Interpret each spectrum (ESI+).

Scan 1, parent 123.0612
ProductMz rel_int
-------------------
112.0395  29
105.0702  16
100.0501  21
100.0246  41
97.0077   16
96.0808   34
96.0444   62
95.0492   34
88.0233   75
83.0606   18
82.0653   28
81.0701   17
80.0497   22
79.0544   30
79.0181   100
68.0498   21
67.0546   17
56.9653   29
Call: Losses from the precursor: H2O + NH3 to 88.0233. No formula scored well. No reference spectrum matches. Eluted at 31 s.

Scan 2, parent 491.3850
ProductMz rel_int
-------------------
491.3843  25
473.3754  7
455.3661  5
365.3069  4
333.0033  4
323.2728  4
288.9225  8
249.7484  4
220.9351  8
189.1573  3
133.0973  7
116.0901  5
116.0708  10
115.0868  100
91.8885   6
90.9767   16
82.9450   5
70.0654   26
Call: Tentative composition C29H51N2O4+. Eluted at 247 s.
Peak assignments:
70.0654: C4H8N+
115.0868: C5H11N2O+
116.0708: C5H10NO2+
133.0973: C5H13N2O2+
473.3754: C29H49N2O3+ loss of H2O
491.3843: C29H51N2O4+ (precursor)

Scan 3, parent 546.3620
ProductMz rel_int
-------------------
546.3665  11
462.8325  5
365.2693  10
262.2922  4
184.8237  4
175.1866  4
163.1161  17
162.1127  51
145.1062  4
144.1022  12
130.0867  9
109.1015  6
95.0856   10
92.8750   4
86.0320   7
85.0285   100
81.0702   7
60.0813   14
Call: Small ions: 162.1127 C7H16NO3+, 144.1022 C7H14NO2+, 130.0867 C6H12NO2+, 109.1015 C8H13+, 95.0856 C7H11+, 85.0285 C4H5O2+, 81.0702 C6H9+, 60.0813 C3H10N+. Commonly read as 85.0285 (the acylcarnitine marker), though other structures fit. Formula candidates: C26H53NNaO9+ (67% of fragment height); C32H52NO4S+ (67% of fragment height). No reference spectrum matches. Eluted at 263 s.

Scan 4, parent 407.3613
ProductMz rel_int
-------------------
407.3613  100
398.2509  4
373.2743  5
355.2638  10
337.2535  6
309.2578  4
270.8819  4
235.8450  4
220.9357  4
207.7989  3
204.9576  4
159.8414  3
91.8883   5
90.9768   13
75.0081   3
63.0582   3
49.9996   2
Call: Composition C23H48N2NaO2+; not identified further. This ion alone may not settle the call. Eluted at 269 s.

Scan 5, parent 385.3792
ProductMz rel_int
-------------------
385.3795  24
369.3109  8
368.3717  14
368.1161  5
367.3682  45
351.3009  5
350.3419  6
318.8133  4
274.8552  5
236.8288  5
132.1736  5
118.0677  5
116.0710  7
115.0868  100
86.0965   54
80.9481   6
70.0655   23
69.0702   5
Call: C23H49N2O2+; most likely C23H48N2O2 as [M+H]+. No structure assigned. Eluted at 271 s.
Peak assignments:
69.0702: C5H9+
70.0655: C4H8N+
86.0965: C5H12N+
115.0868: C5H11N2O+
116.0710: C5H10NO2+
350.3419: C23H44NO+ loss of H2O + NH3
367.3682: C23H47N2O+ loss of H2O
385.3795: C23H49N2O2+ (precursor)
Candidates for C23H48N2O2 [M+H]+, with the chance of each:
13% CCCCCCC(O)CCCCCCCCCCC(=O)NCCCCCN (in silico)
6% CCCCCCCCCCCCCCCC(O)CC(=O)NCCCCCN (in silico)
81% other

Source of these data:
Sample origin: Homo sapiens
Instrument: Q Exactive
Study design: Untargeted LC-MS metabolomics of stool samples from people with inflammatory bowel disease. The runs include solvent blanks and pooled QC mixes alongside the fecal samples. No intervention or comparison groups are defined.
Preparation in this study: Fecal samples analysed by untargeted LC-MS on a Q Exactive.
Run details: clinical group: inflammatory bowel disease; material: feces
Dataset: IBD Stool Samples Metabolomics
MassIVE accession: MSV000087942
